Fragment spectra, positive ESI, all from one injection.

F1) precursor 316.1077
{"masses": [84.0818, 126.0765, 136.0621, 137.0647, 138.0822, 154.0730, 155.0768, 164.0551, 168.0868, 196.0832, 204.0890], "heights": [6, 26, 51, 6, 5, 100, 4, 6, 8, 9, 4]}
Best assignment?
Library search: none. No formula scored well. Retention time: 0.5 min.

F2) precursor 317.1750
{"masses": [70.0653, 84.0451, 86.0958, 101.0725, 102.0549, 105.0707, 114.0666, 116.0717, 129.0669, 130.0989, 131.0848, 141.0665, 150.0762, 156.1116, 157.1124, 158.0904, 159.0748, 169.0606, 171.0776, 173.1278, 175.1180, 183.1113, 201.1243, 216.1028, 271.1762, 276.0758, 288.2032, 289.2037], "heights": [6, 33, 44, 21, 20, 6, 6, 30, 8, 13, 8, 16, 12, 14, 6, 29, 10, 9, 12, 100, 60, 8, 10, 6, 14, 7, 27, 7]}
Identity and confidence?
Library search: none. No formula scored well. Low-mass fragments fit 131.0848 C10H11+, 102.0549 C4H8NO2+, 86.0958 C5H12N+, 84.0451 C4H6NO+, 70.0653 C4H8N+. Often a marker: 86.0958 (leucine or isoleucine immonium), 84.0451 (glutamate or glutamine fragment); isomers are possible. Retention time: 0.8 min.

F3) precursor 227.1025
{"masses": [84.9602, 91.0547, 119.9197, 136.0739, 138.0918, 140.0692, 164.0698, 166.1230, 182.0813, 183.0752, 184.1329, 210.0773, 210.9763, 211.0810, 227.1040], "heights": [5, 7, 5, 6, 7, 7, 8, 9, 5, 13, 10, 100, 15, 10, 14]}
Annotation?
Tentative composition C10H15N2O4+. This ion alone may not settle the call. Retention time: 1.1 min.

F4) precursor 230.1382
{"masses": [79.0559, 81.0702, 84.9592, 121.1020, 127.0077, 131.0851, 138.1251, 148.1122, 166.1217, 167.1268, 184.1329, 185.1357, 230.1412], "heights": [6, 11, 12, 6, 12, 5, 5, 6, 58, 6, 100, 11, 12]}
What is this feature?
Tentative composition C11H20NO4+. This spectrum alone may not be enough to confirm it. Confidence 0.61. Retention time: 1.3 min.
Peaks:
- 81.0702 C6H9+
- 121.1020 C9H13+
- 131.0851 C10H11+ (CH9NO4 lost)
- 148.1122 C10H14N+ (CH6O4 lost)
- 166.1217 C10H16NO+ (CH2O2 + H2O lost)
- 184.1329 C10H18NO2+ (CH2O2 lost)
- 230.1412 precursor

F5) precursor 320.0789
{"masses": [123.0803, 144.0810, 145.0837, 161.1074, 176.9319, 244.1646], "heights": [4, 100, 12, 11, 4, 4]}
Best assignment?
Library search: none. No formula scored well. Low-mass fragments fit 161.1074 C10H13N2+, 144.0810 C10H10N+. Retention time: 1.5 min.

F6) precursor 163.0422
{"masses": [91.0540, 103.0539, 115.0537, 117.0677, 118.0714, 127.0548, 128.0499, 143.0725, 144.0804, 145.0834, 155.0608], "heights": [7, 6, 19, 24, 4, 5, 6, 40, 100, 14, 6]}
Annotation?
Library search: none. No formula scored well. Retention time: 1.5 min.

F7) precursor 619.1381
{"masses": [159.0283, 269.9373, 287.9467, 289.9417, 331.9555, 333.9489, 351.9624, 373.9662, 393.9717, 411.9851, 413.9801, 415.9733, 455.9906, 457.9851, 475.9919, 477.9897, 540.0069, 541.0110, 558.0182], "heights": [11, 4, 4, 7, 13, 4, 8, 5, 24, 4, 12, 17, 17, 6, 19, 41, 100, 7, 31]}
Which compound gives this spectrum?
Tentative composition C22H28N8NaO8S2+. Some main peaks are unassigned, so the spectrum may be mixed. Retention time: 1.9 min.

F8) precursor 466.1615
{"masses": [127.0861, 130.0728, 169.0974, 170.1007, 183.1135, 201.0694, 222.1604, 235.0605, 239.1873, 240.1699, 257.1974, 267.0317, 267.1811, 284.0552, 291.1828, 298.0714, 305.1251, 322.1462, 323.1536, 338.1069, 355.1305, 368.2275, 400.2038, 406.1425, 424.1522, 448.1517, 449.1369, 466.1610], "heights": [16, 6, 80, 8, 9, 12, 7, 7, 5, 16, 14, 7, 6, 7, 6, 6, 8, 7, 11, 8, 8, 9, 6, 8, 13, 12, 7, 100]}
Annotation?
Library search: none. Candidate ion formulas, none certain: C19H29N3NaO7S+ (91% of fragment height). The first would be C19H29N3O7S as [M+Na]+. Assuming C19H29N3NaO7S+: main product ions: 449.1369 C19H26N2NaO7S+, 448.1517 C19H27N3NaO6S+, 355.1305 C14H24N2NaO5S+, 338.1069 C16H20NO5S+, 323.1536 C14H27O6S+, 291.1828 C18H24N2Na+, 267.0317 C12H11O5S+, 240.1699 C12H22N3O2+, 222.1604 C12H20N3O+, 169.0974 C8H13N2O2+, 127.0861 C6H11N2O+. Losses from the precursor: H2O to 448.1517, C2H2O to 424.1522. Retention time: 2.2 min.

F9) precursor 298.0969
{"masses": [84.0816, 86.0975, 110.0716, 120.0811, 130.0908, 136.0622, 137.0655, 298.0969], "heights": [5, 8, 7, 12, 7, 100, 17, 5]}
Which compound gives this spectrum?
Likely 5'-methylthioadenosine, CSCC1OC(n2cnc3c(N)ncnc32)C(O)C1O or a close isomer (C11H15N5O3S, [M+H]+). Confidence 0.75. Retention time: 2.7 min.
Peaks:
- 84.0816 C5H10N+
- 110.0716 C5H8N3+
- 120.0811 C8H10N+
- 136.0622 C5H6N5+
- 298.0969 precursor
Structure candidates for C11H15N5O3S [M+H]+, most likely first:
- 5'-methylthioadenosine, CSCC1OC(n2cnc3c(N)ncnc32)C(O)C1O, p=38%
- other, p=62%

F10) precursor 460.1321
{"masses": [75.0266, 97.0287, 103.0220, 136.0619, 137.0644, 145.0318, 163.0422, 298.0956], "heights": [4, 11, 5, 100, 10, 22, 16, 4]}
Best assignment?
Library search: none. No formula scored well. Low-mass fragments fit 136.0619 C5H6N5+, 97.0287 C5H5O2+. Often a marker: 136.0619 (protonated adenine); isomers are possible. Retention time: 3.1 min.

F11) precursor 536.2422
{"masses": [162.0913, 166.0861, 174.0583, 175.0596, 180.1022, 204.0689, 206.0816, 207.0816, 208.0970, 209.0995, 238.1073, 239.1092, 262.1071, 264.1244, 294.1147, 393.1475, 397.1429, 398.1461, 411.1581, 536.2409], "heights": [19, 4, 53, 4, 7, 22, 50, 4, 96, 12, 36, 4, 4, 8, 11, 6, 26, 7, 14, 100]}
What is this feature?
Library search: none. Candidate ion formulas, none certain: C26H38N3O7S+ (93% of fragment height). Retention time: 3.6 min.

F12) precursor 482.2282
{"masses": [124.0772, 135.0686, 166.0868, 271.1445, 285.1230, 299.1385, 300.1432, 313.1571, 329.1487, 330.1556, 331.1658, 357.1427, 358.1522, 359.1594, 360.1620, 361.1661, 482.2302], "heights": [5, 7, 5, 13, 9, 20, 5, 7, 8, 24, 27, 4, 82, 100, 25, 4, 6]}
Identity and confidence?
Ion C26H32N3O6+, likely [M+H]+ of C26H31N3O6; structure open. Confidence 0.78. Retention time: 4.5 min.
Peaks:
- 166.0868 C9H12NO2+
- 271.1445 C16H19N2O2+
- 285.1230 C16H17N2O3+
- 299.1385 C17H19N2O3+
- 329.1487 C18H21N2O4+
- 331.1658 C18H23N2O4+
- 358.1522 C19H22N2O5+•
- 359.1594 C19H23N2O5+
- 482.2302 precursor

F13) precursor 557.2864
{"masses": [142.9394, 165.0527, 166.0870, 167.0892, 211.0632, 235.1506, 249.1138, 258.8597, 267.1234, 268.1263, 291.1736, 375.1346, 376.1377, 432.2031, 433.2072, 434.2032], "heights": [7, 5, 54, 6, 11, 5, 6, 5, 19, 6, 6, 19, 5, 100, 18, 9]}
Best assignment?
Tentative composition C30H41N2O8+. Confidence 0.70. Retention time: 5.6 min.
Peaks:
- 166.0870 C9H12NO2+
- 211.0632 C13H9NO2+•
- 267.1234 C14H19O5+
- 291.1736 C21H23O+
- 432.2031 C23H30NO7+

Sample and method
Organism or sample type: Acinonyx jubatus
Instrument: maXis
Study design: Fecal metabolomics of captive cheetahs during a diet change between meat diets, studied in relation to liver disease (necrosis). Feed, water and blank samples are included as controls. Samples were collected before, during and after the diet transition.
Method: C18 positive ESI maXis
Health: unhealthy
Material: feces
Treatment: original diet (Special Beef)
Study: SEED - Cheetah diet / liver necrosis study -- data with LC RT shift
